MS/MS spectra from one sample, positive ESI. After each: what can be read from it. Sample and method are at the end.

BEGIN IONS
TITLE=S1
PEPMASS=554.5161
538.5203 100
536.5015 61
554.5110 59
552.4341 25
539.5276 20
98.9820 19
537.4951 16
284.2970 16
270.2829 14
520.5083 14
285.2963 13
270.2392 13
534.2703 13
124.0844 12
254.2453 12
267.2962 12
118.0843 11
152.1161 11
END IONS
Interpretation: Best ion formula, uncertain: C34H68NO4+. Observed at 9.3 min.

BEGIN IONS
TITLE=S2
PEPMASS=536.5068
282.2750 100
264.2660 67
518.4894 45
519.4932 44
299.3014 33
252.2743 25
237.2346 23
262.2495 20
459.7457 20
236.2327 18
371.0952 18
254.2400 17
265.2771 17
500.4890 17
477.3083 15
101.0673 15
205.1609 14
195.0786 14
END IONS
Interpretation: Best ion formula, uncertain: C34H66NO3+. Much of the strong signal is not assigned to this ion. Observed at 9.4 min.

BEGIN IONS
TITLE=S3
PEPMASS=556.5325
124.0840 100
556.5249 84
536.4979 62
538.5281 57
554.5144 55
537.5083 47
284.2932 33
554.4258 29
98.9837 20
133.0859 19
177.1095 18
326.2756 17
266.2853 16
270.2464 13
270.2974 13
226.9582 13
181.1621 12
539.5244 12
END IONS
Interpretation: Composition C34H70NO4+; not identified further. A better scan would help confirm this. Observed at 9.4 min.

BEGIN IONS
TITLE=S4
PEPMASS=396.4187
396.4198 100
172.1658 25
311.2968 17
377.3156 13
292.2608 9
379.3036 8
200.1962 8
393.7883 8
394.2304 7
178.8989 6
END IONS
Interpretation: Best ion formula, uncertain: C26H54NO+. A better scan would help confirm this. Observed at 9.4 min.

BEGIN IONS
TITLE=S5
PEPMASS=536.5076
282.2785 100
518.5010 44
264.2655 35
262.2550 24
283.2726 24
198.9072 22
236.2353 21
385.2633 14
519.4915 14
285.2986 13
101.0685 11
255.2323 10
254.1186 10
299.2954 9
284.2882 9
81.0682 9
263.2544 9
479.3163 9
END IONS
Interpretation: Composition C34H66NO3+; not identified further. A better scan would help confirm this. Observed at 9.4 min.

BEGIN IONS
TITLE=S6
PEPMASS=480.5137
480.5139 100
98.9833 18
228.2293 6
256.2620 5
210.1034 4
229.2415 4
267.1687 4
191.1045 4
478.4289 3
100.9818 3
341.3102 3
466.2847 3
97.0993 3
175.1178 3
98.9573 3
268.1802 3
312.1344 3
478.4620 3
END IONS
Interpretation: Best ion formula, uncertain: C32H66NO+. Observed at 9.4 min.

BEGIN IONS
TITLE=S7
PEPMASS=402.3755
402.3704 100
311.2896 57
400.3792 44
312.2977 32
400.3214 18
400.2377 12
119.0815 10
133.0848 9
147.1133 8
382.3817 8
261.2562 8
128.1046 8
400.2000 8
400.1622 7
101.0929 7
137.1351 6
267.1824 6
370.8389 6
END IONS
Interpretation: Best ion formula, uncertain: C27H48NO+. A better scan would help confirm this. Much of the strong signal is not assigned to this ion. Observed at 9.4 min.

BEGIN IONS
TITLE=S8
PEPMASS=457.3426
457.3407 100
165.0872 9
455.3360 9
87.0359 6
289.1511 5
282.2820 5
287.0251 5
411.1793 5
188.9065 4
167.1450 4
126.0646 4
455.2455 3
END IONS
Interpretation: Best ion formula, uncertain: C28H45N2O3+. A better scan would help confirm this. Observed at 9.4 min.

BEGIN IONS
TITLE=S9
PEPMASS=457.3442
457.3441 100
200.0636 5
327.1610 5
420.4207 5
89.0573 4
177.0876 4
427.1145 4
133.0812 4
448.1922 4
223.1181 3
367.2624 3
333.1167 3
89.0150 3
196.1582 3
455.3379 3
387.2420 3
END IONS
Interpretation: Best ion formula, uncertain: C28H45N2O3+. A better scan would help confirm this. Observed at 9.5 min.

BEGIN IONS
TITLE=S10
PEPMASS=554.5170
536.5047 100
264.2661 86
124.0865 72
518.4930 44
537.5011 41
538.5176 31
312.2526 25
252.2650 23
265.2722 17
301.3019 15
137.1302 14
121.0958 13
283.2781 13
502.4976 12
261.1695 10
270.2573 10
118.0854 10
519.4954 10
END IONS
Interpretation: Composition C34H68NO4+; not identified further. A better scan would help confirm this. Observed at 9.5 min.

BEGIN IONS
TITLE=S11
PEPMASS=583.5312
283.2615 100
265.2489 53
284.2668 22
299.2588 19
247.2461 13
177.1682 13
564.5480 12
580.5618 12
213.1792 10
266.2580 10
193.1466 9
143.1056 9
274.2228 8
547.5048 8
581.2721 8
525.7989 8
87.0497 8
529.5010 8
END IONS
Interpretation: Best ion formula, uncertain: C36H71O5+. Observed at 9.5 min.

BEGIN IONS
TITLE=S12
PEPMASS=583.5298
283.2609 100 C18H35O2+
265.2504 76 C18H33O+
247.2435 17
284.2707 13
529.5067 9
547.5241 9
580.2472 6
125.0925 6
214.1825 6
525.2915 5
266.2512 5
248.2406 5
537.5286 4
548.5026 4
581.2807 4
171.1325 4
565.5333 4
153.1232 4
END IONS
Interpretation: Composition C36H71O5+; not identified further. A better scan would help confirm this. Observed at 9.5 min.

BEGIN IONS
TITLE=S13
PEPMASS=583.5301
283.2616 100 C18H35O2+
265.2524 47 C18H33O+
284.2648 21
266.2584 9
547.5165 9
529.5208 8 C33H69O4+ (C3H2O lost)
195.1722 7
299.2538 6
247.2371 6
115.0776 5
171.1347 5
209.1904 5 C14H25O+
283.2227 5
149.1288 4
97.0613 4
123.1121 4
167.1386 4
227.2004 4 C14H27O2+
END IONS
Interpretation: Composition C36H71O5+; not identified further. A better scan would help confirm this. Observed at 9.5 min.
Ranked candidates for C36H70O5 [M+H]+: 12-(12-hydroxyoctadecanoyloxy)octadecanoic acid, CCCCCCC(O)CCCCCCCCCCC(=O)OC(CCCCCC)CCCCCCCCCCC(=O)O (0.08); 2-(2-hexadecanoyloxyethoxy)ethyl hexadecanoate, CCCCCCCCCCCCCCCC(=O)OCCOCCOC(=O)CCCCCCCCCCCCCCC (0.04); 4-(12-hydroxyoctadecanoyloxy)octadecanoic acid, CCCCCCCCCCCCCCC(CCC(=O)O)OC(=O)CCCCCCCCCCC(O)CCCCCC (0.03); 12-(7-hydroxyoctadecanoyloxy)octadecanoic acid, CCCCCCCCCCCC(O)CCCCCC(=O)OC(CCCCCC)CCCCCCCCCCC(=O)O (0.03); something else (0.82)

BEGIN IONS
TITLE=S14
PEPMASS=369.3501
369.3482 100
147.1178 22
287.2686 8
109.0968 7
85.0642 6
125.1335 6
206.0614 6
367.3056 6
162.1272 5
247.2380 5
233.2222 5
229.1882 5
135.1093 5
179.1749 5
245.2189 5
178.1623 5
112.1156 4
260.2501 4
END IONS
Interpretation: Composition C27H45+; not identified further. A better scan would help confirm this. Observed at 9.6 min.

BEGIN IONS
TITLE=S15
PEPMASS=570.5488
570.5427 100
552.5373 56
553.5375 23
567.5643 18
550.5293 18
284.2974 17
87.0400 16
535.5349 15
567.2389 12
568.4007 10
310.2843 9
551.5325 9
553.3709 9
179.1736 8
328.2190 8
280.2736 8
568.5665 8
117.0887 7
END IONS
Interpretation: Composition C35H72NO4+; not identified further. A better scan would help confirm this. Observed at 9.6 min.

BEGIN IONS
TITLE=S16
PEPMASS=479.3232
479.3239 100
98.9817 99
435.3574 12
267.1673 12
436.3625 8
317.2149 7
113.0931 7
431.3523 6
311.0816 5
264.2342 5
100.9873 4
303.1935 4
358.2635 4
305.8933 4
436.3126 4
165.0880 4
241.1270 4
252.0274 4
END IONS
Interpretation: Best ion formula, uncertain: C28H44N2NaO3+. Another ion of the same compound would help confirm this. Observed at 9.6 min.

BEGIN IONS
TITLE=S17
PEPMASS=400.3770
400.3785 100 C24H50NO3+ (precursor)
311.2932 90 C20H39O2+ (C4H11NO lost)
312.2998 19
344.1661 9
137.1250 8
105.0665 7
149.0623 7
168.0633 6
353.2372 6
327.1960 5
126.0964 5
243.0992 5
END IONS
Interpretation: Best ion formula, uncertain: C24H50NO3+. Observed at 9.7 min.

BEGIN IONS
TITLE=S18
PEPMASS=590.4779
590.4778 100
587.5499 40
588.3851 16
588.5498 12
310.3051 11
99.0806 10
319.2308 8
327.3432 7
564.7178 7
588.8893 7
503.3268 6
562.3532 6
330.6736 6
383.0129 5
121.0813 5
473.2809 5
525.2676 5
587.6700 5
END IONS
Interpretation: Best ion formula, uncertain: C36H64NO5+. A better scan would help confirm this. Observed at 9.7 min.

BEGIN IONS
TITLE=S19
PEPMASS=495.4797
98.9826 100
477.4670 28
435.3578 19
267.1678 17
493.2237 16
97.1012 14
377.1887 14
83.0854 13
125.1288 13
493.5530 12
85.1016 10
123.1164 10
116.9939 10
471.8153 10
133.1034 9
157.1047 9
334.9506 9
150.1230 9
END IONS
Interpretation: Best ion formula, uncertain: C32H63O3+. A better scan would help confirm this. Much of the strong signal is not assigned to this ion. Observed at 9.7 min.

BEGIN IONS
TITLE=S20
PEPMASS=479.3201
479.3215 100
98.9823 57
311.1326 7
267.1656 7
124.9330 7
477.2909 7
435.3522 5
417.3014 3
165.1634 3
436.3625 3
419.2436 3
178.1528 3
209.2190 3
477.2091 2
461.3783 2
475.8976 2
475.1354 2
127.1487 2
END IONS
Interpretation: Best ion formula, uncertain: C28H47O4S+. A better scan would help confirm this. Observed at 9.7 min.

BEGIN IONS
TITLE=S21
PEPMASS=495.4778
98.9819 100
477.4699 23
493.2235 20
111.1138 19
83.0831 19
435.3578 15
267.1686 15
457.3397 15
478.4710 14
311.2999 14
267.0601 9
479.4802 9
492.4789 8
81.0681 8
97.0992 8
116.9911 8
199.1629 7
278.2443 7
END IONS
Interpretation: Best ion formula, uncertain: C32H63O3+. Much of the strong signal is not assigned to this ion. Observed at 9.7 min.

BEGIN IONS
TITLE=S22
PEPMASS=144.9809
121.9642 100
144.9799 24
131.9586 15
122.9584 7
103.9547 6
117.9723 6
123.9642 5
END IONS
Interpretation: Likely inorganic or metal-containing ion. Observed at 9.7 min.

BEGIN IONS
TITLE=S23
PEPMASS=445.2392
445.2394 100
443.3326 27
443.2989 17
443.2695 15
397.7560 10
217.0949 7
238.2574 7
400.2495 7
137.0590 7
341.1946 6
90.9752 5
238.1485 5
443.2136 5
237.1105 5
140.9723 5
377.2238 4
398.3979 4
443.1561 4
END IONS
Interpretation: Best ion formula, uncertain: C27H30FN4O+. A better scan would help confirm this. Observed at 9.8 min.

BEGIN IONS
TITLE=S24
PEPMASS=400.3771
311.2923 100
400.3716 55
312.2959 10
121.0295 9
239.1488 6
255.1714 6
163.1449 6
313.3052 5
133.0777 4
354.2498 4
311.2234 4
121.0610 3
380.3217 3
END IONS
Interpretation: Formula candidates: C24H50NO3+ (score 0.17, explains 28%). Observed at 9.8 min.

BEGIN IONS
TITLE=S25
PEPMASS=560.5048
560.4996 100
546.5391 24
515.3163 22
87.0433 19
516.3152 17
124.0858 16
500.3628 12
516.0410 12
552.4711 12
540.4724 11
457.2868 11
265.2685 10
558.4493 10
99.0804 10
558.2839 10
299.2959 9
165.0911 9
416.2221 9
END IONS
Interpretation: Composition C36H66NO3+; not identified further. A better scan would help confirm this. Observed at 9.9 min.

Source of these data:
Species: Homo sapiens
Instrument: maXis
Study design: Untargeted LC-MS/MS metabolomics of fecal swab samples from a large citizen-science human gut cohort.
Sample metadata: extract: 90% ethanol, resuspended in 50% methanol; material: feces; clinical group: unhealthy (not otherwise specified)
Project: AmericanGut3K dataset
Tags: Fecal
